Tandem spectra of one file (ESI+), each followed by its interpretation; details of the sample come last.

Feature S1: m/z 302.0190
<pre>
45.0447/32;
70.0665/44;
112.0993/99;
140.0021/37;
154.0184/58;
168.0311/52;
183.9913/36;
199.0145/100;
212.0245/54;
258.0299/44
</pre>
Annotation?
No confident formula. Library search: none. Retention 35.8 min.

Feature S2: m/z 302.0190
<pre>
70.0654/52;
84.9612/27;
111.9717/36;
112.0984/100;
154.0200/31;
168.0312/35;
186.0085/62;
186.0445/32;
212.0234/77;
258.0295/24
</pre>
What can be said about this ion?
Losses from the precursor: CO2 to 258.0295. Fragments with one fitting formula: 70.0654 C4H8N+. No confident formula. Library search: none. Retention 36.4 min.

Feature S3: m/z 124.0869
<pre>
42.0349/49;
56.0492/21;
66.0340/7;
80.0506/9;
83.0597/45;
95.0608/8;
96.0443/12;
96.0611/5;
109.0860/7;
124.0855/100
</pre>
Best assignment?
The ion is C6H10N3+. A better scan would help confirm this. Retention 36.5 min.

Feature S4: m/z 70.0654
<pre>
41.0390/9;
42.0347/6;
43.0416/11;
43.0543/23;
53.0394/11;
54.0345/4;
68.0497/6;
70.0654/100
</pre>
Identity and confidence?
Likely formula C4H7N ([M+H]+, ion C4H8N+). Retention 36.5 min.
Chance of each structure for C4H7N [M+H]+: 1-Pyrroline, C1=NCCC1, p=0.13; other, p=0.87
Peaks: 70.0654: C4H8N+ (precursor); 54.0345: C3H4N+; 53.0394: C4H5+; 43.0543: C3H7+; 42.0347: C2H4N+; 41.0390: C3H5+

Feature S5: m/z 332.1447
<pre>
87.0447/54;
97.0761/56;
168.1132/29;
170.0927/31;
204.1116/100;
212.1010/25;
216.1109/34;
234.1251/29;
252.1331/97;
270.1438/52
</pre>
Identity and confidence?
Likely formula C13H21N3O7 ([M+H]+, ion C13H22N3O7+). Retention 36.6 min.
Chance of each structure for C13H21N3O7 [M+H]+: Cn1cnc(CC(NCC(=O)C(O)C(O)C(O)CO)C(=O)O)c1 (in silico), p=0.08; Cn1cnc(CC(NCC2(O)OC(CO)C(O)C2O)C(=O)O)c1 (in silico), p=0.04; other, p=0.88
Peaks: 270.1438: C12H20N3O4+; 252.1331: C12H18N3O3+; 170.0927: C7H12N3O2+; 168.1132: C8H14N3O+; 97.0761: C5H9N2+; 87.0447: C4H7O2+

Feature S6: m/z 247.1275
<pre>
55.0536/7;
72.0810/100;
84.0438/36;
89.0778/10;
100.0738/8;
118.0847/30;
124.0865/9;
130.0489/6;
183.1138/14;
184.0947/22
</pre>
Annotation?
Likely formula C10H18N2O5 ([M+H]+, ion C10H19N2O5+). Likely class: Carboxylic acids and derivatives. A better scan would help confirm this. Retention 36.6 min.
Chance of each structure for C10H18N2O5 [M+H]+: gamma-glutamylvaline, CC(C)C(NC(=O)CCC(N)C(=O)O)C(=O)O, p=0.37; 2-amino-5-[[(1S)-1-carboxybutyl]amino]-5-oxopentanoic acid, CCCC(NC(=O)CCC(N)C(=O)O)C(=O)O, p=0.07; H-glu-val-oh, CC(C)C(NC(=O)C(N)CCC(=O)O)C(=O)O, p=0.03; other, p=0.53
Peaks: 130.0489: C5H8NO3+; 84.0438: C4H6NO+; 72.0810: C4H10N+; 55.0536: C4H7+

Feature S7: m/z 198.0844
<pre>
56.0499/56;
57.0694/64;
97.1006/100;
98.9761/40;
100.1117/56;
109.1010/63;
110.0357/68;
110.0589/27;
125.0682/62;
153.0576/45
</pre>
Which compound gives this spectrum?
Fragments with one fitting formula: 56.0499 C3H6N+. No confident formula. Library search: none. Retention 36.7 min.

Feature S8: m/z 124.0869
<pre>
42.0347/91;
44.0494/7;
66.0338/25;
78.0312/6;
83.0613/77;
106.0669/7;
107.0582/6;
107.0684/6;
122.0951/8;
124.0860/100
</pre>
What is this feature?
The ion is C6H10N3+. A better scan would help confirm this. Retention 37.1 min.
Peaks: 124.0860: C6H10N3+ (precursor); 66.0338: C4H4N+; 44.0494: C2H6N+; 42.0347: C2H4N+

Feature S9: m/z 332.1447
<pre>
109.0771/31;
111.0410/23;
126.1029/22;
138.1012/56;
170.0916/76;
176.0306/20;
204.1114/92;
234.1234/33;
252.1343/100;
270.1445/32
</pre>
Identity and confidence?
Tentative composition C13H22N3O7+. A better scan would help confirm this. Retention 37.2 min.
Peaks: 270.1445: C12H20N3O4+; 252.1343: C12H18N3O3+; 234.1234: C12H16N3O2+; 176.0306: C4H6N3O5+; 170.0916: C7H12N3O2+; 126.1029: C6H12N3+

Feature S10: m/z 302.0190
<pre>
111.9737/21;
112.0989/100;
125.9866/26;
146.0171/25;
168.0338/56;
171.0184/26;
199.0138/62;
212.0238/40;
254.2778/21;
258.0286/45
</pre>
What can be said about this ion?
Losses from the precursor: CO2 to 258.0286, C6H8O6 to 125.9866. No confident formula. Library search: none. Retention 37.4 min.

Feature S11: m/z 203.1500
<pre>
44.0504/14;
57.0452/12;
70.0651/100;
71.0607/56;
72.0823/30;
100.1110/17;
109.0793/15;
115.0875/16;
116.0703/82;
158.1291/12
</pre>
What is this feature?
[M+H]+ of C8H18N4O2, probably Symmetric dimethylarginine, CN=C(NC)NCCCC(N)C(=O)O. Likely class: Carboxylic acids and derivatives. A better scan would help confirm this. Retention 37.6 min.
Chance of each structure for C8H18N4O2 [M+H]+: Symmetric dimethylarginine, CN=C(NC)NCCCC(N)C(=O)O, p=0.85; other, p=0.15
Peaks: 158.1291: C7H16N3O+; 116.0703: C5H10NO2+ (*CCCC(N)C(=O)O); 100.1110: C6H14N+; 71.0607: C3H7N2+; 70.0651: C4H8N+; 57.0452: C2H5N2+; 44.0504: C2H6N+

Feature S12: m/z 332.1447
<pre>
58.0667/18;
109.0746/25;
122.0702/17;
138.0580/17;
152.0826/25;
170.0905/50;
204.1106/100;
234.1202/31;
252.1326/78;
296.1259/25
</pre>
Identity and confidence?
Likely formula C13H21N3O7 ([M+H]+, ion C13H22N3O7+). A better scan would help confirm this. Retention 37.8 min.
Peaks: 152.0826: C7H10N3O+; 122.0702: C6H8N3+

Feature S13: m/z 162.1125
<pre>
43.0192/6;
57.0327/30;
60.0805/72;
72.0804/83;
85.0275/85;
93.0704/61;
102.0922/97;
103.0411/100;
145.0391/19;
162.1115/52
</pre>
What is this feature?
The ion is C7H16NO3+. Retention 38.0 min.
Peaks: 162.1115: C7H16NO3+ (precursor); 102.0922: C5H12NO+; 85.0275: C4H5O2+; 72.0804: C4H10N+; 60.0805: C3H10N+; 57.0327: C3H5O+

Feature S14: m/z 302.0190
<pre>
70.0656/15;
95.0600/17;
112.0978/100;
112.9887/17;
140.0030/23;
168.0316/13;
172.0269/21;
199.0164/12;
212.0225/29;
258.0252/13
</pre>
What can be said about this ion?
Fragments with one fitting formula: 95.0600 C5H7N2+, 70.0656 C4H8N+. No confident formula. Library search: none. Retention 38.5 min.

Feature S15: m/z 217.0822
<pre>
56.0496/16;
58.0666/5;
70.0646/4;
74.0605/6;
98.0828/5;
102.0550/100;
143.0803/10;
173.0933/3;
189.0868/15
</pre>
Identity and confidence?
Likely formula C8H12N2O5 ([M+H]+, ion C8H13N2O5+). Likely class: Carboxylic acids and derivatives. Retention 38.9 min.
Chance of each structure: 2-[4-(carboxymethyl)-3-oxopiperazin-1-yl]acetic acid, O=C(O)CN1CCN(CC(=O)O)C(=O)C1 as [M+H]+, p=0.29; Ethylenediaminetriacetic acid, O=C(O)CNCCN(CC(=O)O)CC(=O)O as [M+H-H2O]+, p=0.18; other, p=0.53
Peaks: 189.0868: C7H13N2O4+; 102.0550: C4H8NO2+; 74.0605: C3H8NO+; 56.0496: C3H6N+

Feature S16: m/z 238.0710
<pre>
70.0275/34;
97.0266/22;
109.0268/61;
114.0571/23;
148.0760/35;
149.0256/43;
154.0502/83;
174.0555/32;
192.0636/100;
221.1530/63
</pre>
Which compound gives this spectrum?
Tentative composition C11H12NO5+. This ion alone may not settle the call. Retention 39.6 min.

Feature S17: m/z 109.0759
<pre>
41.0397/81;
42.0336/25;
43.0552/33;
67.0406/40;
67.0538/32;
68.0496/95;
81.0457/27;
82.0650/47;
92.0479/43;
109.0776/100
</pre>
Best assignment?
Losses from the precursor: HCN to 82.0650. Fragments with one fitting formula: 82.0650 C5H8N+, 68.0496 C4H6N+, 67.0538 C5H7+, 42.0336 C2H4N+. No confident formula. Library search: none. Retention 41.0 min.

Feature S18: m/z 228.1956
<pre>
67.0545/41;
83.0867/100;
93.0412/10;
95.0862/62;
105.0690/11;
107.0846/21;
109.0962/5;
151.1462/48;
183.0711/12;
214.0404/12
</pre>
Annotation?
Tentative composition C13H26NO2+. This spectrum alone may not be enough to confirm it. Retention 41.6 min.

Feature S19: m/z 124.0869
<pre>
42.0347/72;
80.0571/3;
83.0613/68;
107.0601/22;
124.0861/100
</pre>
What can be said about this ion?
The ion is C6H10N3+. A better scan would help confirm this. Retention 42.1 min.
Peaks: 124.0861: C6H10N3+ (precursor); 107.0601: C6H7N2+; 42.0347: C2H4N+

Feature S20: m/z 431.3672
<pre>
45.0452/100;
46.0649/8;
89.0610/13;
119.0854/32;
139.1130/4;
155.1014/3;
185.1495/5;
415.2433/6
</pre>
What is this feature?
Fragments with one fitting formula: 119.0854 C9H11+, 46.0649 C2H8N+. No confident formula. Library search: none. Retention 43.4 min.

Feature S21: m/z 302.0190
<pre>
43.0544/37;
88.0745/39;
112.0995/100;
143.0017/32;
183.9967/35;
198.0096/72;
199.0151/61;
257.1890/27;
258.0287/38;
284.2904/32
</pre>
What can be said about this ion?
Losses from the precursor: CO2 to 258.0287. Fragments with one fitting formula: 43.0544 C3H7+. No confident formula. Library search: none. Retention 45.8 min.

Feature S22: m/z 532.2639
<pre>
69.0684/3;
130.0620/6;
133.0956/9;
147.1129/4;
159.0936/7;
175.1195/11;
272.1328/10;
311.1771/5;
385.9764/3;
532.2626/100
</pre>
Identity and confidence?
Fragments with one fitting formula: 147.1129 C6H15N2O2+. No confident formula. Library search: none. Retention 46.6 min.

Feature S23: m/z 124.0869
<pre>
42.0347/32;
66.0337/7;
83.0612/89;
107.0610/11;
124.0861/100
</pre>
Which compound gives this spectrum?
The ion is C6H10N3+. A better scan would help confirm this. Retention 47.8 min.
Peaks: 124.0861: C6H10N3+ (precursor); 107.0610: C6H7N2+; 83.0612: C4H7N2+; 66.0337: C4H4N+; 42.0347: C2H4N+

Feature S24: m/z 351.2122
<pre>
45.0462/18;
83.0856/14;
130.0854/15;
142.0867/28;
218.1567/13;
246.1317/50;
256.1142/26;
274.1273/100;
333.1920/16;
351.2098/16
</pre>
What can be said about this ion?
Fragments with one fitting formula: 142.0867 C7H12NO2+, 83.0856 C6H11+. No confident formula. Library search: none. Retention 48.2 min.

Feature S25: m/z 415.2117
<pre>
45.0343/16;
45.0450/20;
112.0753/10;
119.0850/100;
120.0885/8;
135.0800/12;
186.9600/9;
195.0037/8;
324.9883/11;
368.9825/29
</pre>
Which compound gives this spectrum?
Likely formula C24H30O6 ([M+H]+, ion C24H31O6+). Retention 50.2 min.
Peaks: 135.0800: C9H11O+; 119.0850: C9H11+; 45.0343: C2H5O+

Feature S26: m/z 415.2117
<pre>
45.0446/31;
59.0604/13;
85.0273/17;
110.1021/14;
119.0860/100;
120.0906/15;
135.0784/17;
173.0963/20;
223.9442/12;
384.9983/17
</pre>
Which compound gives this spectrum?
Likely formula C24H30O6 ([M+H]+, ion C24H31O6+). Retention 52.7 min.
Chance of each structure for C24H30O6 [M+H]+: Austinoneol, C=C1C2(C)CC3=C(C)C4(C=CC(=O)OC4(C)C)CCC3(C)C1(C(=O)OC)C(=O)C2O, p=0.14; Dimethyldibenzylidene sorbitol, Cc1ccc(C2OC3COC(c4ccc(C)c(C)c4)OC3C(C(O)CO)O2)cc1C, p=0.03; other, p=0.83
Peaks: 173.0963: C12H13O+; 119.0860: C9H11+; 85.0273: C4H5O2+

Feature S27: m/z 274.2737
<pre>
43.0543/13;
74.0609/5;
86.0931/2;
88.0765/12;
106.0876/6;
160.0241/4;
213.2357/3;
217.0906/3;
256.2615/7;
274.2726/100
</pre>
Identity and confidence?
[M+H]+ of C16H35NO2; a weak lead is Lauryldiethanolamine, CCCCCCCCCCCCN(CCO)CCO or something close to it. Retention 53.1 min.
Chance of each structure: Lauryldiethanolamine, CCCCCCCCCCCCN(CCO)CCO as [M+H]+, p=0.39; Palmitic acid, CCCCCCCCCCCCCCCC(=O)O as [M+NH4]+, p=0.33; other, p=0.28
Peaks: 274.2726: C16H36NO2+ (precursor); 88.0765: C4H10NO+; 74.0609: C3H8NO+; 43.0543: C3H7+

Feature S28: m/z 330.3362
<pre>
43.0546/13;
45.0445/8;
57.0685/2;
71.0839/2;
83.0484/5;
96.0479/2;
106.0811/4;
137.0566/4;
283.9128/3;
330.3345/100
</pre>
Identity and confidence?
Fragments with one fitting formula: 43.0546 C3H7+. No confident formula. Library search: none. Retention 54.6 min.

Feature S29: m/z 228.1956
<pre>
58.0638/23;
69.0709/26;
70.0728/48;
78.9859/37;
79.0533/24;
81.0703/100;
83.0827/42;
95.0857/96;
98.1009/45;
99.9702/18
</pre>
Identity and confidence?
The ion is C13H26NO2+. Retention 55.7 min.

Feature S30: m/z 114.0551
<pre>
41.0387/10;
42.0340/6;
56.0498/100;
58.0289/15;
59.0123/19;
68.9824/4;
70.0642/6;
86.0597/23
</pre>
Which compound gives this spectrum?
Likely formula C5H7NO2 ([M+H]+, ion C5H8NO2+). Retention 58.3 min.
Chance of each structure for C5H7NO2 [M+H]+: N-Methylsuccinimide, CN1C(=O)CCC1=O, p=0.18; 2-ethylidene-1,3-oxazolidin-4-one, CC=C1NC(=O)CO1, p=0.03; other, p=0.79
Peaks: 86.0597: C4H8NO+; 70.0642: C4H8N+; 59.0123: C2H3O2+; 58.0289: C2H4NO+; 56.0498: C3H6N+; 42.0340: C2H4N+; 41.0387: C3H5+

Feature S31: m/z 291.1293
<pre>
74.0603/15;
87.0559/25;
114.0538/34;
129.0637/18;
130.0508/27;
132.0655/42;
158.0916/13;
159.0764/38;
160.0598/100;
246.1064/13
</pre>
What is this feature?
[M+H]+ of C10H18N4O6; a weak lead is NC(=O)CN(CCN(CC(=O)O)CC(=O)O)CC(N)=O or something close to it. Likely class: Carboxylic acids and derivatives. Retention 58.6 min.
Chance of each structure for C10H18N4O6 [M+H]+: NC(=O)CN(CCN(CC(=O)O)CC(=O)O)CC(N)=O, p=0.50; NC(=O)CN(CCN(CC(N)=O)CC(=O)O)CC(=O)O, p=0.15; NC(=O)CN(CCN(CNC=O)CC(=O)O)COC=O, p=0.04; other, p=0.31
Peaks: 160.0598: C6H10NO4+; 159.0764: C6H11N2O3+; 158.0916: C6H12N3O2+; 132.0655: C5H10NO3+; 87.0559: C3H7N2O+; 74.0603: C3H8NO+

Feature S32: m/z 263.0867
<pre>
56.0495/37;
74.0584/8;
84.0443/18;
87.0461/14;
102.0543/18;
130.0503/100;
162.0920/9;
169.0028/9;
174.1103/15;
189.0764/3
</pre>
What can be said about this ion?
Likely formula C9H14N2O7 ([M+H]+, ion C9H15N2O7+). Likely class: Carboxylic acids and derivatives. A better scan would help confirm this. Retention 58.6 min.
Chance of each structure for C9H14N2O7 [M+H]+: O=CN(CCN(CC(=O)O)CC(=O)O)CC(=O)O (in silico), p=0.19; other, p=0.81
Peaks: 130.0503: C5H8NO3+; 102.0543: C4H8NO2+; 84.0443: C4H6NO+; 56.0495: C3H6N+

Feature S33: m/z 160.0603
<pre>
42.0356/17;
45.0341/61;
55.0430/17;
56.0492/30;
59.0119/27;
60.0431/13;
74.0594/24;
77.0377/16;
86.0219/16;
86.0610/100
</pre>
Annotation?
The ion is C6H10NO4+. May be an in-source fragment. Retention 61.6 min.

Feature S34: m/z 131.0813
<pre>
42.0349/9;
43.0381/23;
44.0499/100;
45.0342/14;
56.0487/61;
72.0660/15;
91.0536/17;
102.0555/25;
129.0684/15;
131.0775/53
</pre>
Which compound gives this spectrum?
Losses from the precursor: C2H5NO2 to 56.0487. Candidate ion formulas, none certain: C5H11N2O2+ (57% of fragment height). If right, neutral C5H10N2O2, [M+H]+. Assuming C5H11N2O2+: peaks explained: 102.0555 C4H8NO2+, 56.0487 C3H6N+, 45.0342 C2H5O+, 44.0499 C2H6N+. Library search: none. Retention 62.6 min.

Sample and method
Species: Homo sapiens
Acquired on: 6545 Q-TOF LC/MS
This injection: dose: 12 uL injection
Project: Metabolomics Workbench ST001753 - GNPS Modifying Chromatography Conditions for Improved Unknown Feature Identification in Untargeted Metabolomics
Keywords: GNPS
Accession: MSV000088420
